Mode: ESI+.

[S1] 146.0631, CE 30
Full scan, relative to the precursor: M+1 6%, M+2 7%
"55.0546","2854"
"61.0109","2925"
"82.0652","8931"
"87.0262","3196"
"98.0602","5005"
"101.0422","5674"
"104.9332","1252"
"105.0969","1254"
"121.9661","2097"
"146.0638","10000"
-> [M+H]+ of C6H11NOS; best candidate, uncertain: 5-methylsulfinylpentyl nitrile, C[S+]([O-])CCCCC#N. Estimated probability 0.53. Retention 0.0 min.
Candidates for C6H11NOS [M+H]+, with the chance of each: 5-methylsulfinylpentyl nitrile, C[S+]([O-])CCCCC#N, p=0.53 | none of these, p=0.47
Peaks: m/z 55.0546 C4H7+ | m/z 61.0109 C2H5S+ | m/z 82.0652 C5H8N+ | m/z 87.0262 C4H7S+ | m/z 98.0602 C5H8NO+ | m/z 101.0422 C5H9S+ | m/z 146.0638 precursor

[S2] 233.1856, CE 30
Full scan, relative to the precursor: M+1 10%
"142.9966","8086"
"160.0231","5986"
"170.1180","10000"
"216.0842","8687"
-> Tentative composition C11H25N2O3+. Much of the strong signal is not assigned to this ion. Retention 0.0 min.

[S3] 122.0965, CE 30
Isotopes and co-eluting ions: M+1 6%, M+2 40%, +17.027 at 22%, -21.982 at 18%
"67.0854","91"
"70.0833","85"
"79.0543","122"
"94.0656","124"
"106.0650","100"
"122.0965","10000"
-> C8H12N+; most likely C8H11N as [M+H]+. No structure assigned. Estimated probability 0.88. Retention 0.0 min.
Candidates for C8H11N [M+H]+, with the chance of each: 5-Ethyl-2-methylpyridine, CCc1ccc(C)nc1, p=0.30 | 2-Ethylaniline, CCc1ccccc1N, p=0.06 | 4-ethylaniline, CCc1ccc(N)cc1, p=0.05 | none of these, p=0.59
Peaks: m/z 79.0543 C6H7+ | m/z 94.0656 C6H8N+ | m/z 106.0650 C7H8N+ | m/z 122.0965 precursor

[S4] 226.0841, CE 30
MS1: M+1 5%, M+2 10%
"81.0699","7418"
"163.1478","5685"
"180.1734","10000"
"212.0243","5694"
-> Ion formula C9H17KNO3+; adduct and structure open. This ion alone may not settle the call. Retention 0.0 min.

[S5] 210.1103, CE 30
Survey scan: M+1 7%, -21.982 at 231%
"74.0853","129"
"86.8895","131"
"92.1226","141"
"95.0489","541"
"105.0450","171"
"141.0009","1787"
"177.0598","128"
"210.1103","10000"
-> Ion formula C9H17NNaO3+; adduct and structure open. This ion alone may not settle the call. Retention 0.0 min.

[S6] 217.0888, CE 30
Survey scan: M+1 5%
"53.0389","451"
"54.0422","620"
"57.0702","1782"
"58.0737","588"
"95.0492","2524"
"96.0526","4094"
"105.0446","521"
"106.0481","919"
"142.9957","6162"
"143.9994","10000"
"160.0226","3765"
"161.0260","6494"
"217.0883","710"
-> Probably not a sample metabolite as such: magnesium adduct ion, MgC4H16N3O4Na+. Estimated probability 0.55. Retention 0.0 min.

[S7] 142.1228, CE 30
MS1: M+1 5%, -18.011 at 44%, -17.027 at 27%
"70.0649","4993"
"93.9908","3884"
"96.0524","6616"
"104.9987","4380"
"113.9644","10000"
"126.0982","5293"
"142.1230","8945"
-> Tentative composition C8H16NO+. Possibly formed in the source. Much of the strong signal is not assigned to this ion. Retention 0.0 min.

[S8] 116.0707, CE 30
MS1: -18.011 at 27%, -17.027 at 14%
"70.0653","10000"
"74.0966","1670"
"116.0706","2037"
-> Likely Proline, O=C(O)C1CCCN1 or a close isomer (C5H9NO2, [M+H]+). Likely class: Carboxylic acids and derivatives. Estimated probability 0.79. Retention 0.0 min.
Candidates for C5H9NO2 [M+H]+, with the chance of each: Proline, O=C(O)C1CCCN1, p=0.44 | 2-(prop-1-enylamino)acetic acid, CC=CNCC(=O)O, p=0.03 | none of these, p=0.53
Peaks: m/z 70.0653 C4H8N+ | m/z 116.0706 precursor

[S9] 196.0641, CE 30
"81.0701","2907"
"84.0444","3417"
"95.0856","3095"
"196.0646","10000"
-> [M+H]+ of C6H13NO4S, probably MES, O=S(=O)(O)CCN1CCOCC1. This scan alone may not settle the call. Estimated probability 0.88. The spectrum may be mixed. Retention 0.0 min.
Candidates for C6H13NO4S [M+H]+, with the chance of each: MES, O=S(=O)(O)CCN1CCOCC1, p=0.88 | none of these, p=0.12
Peaks: m/z 81.0701 C6H9+ | m/z 84.0444 C4H6NO+ | m/z 196.0646 precursor

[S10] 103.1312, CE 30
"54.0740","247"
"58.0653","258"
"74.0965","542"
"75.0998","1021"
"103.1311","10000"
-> Ion formula C6H16N+; adduct and structure open. The selected precursor is its M+1 isotope peak. Retention 0.0 min.

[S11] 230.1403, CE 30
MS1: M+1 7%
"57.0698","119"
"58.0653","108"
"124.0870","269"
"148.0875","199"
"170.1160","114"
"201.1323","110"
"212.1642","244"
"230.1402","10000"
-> Tentative composition C12H16N5+. This scan alone may not settle the call. Estimated probability 0.75. Retention 0.0 min.
Peaks: m/z 57.0698 C4H9+ | m/z 58.0653 C3H8N+ | m/z 124.0870 C6H10N3+ | m/z 148.0875 C8H10N3+ | m/z 230.1402 precursor

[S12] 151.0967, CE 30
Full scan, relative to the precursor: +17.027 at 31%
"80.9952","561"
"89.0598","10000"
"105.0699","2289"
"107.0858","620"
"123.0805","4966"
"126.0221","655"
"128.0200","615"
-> [M+H]+ of C6H14O4; best candidate, uncertain: Triethylene glycol, OCCOCCOCCO. Likely class: Organooxygen compounds. Estimated probability 0.66. Retention 0.1 min.
Candidates for C6H14O4 [M+H]+, with the chance of each: Triethylene glycol, OCCOCCOCCO, p=0.66 | none of these, p=0.34
Peaks: m/z 89.0598 C4H9O2+

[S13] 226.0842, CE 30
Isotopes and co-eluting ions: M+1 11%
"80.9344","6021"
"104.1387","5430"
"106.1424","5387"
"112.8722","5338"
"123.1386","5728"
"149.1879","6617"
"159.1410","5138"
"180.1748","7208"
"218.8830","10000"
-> Ion formula C9H17KNO3+; adduct and structure open. This ion alone may not settle the call. Retention 0.1 min.

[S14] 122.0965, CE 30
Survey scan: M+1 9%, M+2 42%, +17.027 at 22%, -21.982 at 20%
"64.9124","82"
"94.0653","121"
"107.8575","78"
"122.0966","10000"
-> C8H12N+; most likely C8H11N as [M+H]+. No structure assigned. Retention 0.1 min.

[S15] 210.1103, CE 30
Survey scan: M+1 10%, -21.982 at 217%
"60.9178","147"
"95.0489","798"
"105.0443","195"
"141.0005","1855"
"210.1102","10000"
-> Tentative composition C9H17NNaO3+. This ion alone may not settle the call. Retention 0.1 min.

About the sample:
Species: Arabidopsis thaliana
MS platform: Thermo Q Exactive HF hybrid Orbitrap
Material: plant tissue
Method: HILIC amide, positive mode
Data set: Arabidopsis Nit1 knockout metabolomics
Accession: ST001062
